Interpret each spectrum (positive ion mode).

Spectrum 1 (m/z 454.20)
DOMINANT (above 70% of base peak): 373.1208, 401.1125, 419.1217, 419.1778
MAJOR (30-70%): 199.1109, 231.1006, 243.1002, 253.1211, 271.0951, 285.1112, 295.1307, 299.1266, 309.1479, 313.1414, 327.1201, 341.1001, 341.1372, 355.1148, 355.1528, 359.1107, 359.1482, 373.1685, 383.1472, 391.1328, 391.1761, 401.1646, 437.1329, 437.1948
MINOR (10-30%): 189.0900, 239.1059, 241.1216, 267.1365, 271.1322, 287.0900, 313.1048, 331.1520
Likely metal adduct ion. Observed at 4.8 min.

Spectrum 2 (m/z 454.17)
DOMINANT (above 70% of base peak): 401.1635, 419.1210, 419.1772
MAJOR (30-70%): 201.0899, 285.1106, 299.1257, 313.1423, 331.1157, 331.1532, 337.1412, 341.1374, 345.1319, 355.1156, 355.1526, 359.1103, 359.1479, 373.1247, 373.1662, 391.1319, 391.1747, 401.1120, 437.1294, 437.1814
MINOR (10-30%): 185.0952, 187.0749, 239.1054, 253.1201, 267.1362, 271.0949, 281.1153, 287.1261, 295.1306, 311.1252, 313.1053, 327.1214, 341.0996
No annotation. Observed at 4.8 min.

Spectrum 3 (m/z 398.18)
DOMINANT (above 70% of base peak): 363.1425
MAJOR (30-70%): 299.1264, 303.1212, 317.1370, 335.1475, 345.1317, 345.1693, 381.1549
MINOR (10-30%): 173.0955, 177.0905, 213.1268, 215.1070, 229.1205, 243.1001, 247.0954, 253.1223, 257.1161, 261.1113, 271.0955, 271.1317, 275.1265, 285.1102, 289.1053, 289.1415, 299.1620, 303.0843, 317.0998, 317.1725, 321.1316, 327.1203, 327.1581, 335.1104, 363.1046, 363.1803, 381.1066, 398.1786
Unknown. Observed at 4.8 min.

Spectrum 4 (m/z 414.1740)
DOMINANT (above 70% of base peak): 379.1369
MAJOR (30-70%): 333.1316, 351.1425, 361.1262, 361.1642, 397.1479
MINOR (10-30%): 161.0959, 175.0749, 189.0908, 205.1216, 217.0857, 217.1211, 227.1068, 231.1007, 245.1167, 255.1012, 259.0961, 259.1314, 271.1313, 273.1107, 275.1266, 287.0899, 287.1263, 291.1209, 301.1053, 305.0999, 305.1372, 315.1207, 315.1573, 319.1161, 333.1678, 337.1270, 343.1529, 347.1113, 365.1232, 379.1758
No confident match or formula. Observed at 4.8 min.

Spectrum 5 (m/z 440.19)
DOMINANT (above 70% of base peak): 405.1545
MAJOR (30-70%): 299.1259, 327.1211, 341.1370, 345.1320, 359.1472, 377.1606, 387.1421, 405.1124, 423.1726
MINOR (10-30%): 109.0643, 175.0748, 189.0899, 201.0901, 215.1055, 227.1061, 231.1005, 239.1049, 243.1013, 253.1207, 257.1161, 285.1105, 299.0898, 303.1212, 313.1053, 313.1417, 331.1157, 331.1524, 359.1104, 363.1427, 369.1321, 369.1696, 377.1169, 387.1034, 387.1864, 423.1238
By mass alone: 109.0643 C7H9O+. Observed at 4.8 min.

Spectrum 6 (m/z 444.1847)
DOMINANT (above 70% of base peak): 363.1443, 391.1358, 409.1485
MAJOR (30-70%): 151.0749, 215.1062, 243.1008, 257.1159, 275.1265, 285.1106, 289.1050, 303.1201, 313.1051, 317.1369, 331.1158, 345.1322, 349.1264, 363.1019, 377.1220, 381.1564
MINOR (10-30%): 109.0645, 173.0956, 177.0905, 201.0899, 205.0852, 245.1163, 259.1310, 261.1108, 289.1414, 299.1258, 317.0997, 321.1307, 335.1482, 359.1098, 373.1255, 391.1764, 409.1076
By mass alone: 151.0749 C9H11O2+, 109.0645 C7H9O+. Observed at 4.8 min.

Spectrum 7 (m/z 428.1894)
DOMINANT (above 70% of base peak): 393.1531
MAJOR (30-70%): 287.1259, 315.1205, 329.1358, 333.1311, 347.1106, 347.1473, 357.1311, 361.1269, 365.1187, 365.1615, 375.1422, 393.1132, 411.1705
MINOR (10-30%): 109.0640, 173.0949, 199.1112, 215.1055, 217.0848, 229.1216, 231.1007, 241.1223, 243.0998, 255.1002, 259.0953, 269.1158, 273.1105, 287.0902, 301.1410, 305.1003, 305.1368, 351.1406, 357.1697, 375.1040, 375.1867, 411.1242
By mass alone: 173.0949 C12H13O+, 109.0640 C7H9O+. Observed at 4.8 min.

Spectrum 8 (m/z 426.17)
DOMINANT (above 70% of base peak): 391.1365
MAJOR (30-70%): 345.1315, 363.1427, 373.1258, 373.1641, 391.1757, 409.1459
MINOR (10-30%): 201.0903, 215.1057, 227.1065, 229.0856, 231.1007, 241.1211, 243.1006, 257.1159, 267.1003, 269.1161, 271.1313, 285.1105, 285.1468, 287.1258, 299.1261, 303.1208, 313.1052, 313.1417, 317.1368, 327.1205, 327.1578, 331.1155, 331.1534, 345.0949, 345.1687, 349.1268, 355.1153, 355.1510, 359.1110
Not annotated. Observed at 4.8 min.

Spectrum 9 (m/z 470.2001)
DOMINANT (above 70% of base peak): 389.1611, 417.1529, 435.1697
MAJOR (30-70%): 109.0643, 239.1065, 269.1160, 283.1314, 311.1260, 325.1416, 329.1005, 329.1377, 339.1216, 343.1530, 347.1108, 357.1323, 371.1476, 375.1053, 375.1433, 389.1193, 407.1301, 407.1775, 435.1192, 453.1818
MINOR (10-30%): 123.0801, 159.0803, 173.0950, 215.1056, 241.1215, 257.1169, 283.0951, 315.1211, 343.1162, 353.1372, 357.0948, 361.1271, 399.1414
By mass alone: 123.0801 C8H11O+, 109.0643 C7H9O+. Observed at 4.8 min.

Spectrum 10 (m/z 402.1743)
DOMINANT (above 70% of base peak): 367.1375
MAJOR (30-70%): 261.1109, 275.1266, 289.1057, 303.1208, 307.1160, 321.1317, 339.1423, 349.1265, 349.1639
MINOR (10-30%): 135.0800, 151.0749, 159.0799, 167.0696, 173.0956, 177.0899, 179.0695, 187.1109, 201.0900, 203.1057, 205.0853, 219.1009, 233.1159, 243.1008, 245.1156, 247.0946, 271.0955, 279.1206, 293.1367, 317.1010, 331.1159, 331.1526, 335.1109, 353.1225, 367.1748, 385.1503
By mass alone: 167.0696 C9H11O3+, 151.0749 C9H11O2+, 135.0800 C9H11O+. Observed at 4.9 min.

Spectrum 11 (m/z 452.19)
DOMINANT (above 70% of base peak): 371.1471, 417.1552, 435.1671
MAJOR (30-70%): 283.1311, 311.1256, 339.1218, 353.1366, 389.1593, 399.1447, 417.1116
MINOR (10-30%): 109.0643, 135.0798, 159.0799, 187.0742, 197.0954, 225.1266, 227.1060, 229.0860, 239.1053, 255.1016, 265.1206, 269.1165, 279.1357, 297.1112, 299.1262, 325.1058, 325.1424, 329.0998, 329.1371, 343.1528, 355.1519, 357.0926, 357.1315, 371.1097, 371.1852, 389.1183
By mass alone: 135.0798 C9H11O+, 109.0643 C7H9O+. Observed at 4.9 min.

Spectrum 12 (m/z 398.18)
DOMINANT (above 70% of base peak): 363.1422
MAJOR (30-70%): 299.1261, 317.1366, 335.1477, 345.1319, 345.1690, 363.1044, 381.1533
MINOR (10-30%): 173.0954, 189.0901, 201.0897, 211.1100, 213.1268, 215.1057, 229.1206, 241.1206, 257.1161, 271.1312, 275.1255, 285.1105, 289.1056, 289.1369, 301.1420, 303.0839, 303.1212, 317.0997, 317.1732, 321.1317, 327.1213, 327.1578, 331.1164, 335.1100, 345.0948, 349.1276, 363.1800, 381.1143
Unknown. Observed at 4.9 min.

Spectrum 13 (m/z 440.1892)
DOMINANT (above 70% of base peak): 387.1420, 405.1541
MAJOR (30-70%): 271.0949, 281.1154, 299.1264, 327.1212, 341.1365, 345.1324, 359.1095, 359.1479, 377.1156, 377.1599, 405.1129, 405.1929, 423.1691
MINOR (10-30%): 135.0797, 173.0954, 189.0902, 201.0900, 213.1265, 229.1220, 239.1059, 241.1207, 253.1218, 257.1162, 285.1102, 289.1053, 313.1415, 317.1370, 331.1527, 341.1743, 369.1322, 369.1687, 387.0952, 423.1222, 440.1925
By mass alone: 135.0797 C9H11O+. Observed at 4.9 min.

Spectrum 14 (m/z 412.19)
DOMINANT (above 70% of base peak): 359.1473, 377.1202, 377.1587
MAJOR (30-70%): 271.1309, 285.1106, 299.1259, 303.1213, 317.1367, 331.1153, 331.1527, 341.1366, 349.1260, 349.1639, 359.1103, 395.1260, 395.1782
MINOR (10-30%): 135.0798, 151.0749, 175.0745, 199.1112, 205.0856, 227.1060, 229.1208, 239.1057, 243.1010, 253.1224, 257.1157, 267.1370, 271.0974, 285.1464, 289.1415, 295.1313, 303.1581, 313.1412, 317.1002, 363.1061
By mass alone: 151.0749 C9H11O2+, 135.0798 C9H11O+. Observed at 4.9 min.

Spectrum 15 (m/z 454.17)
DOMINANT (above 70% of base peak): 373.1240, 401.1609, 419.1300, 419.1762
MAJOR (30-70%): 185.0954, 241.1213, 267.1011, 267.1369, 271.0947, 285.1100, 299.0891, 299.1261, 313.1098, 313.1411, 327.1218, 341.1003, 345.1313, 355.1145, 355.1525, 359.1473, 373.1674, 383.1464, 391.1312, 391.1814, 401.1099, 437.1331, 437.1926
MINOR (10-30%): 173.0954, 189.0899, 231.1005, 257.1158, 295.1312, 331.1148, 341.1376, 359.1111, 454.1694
No annotation. Observed at 4.9 min.

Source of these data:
Source given for the study: environmental samples
MS platform: Q Exactive
This injection: setting: Amazon rain-forest soil; extract: solid phase extraction (PPL), methanol; material: soil dissolved organic matter; method: C18 reverse phase, positive mode, Q Exactive
Title: Soil DOM
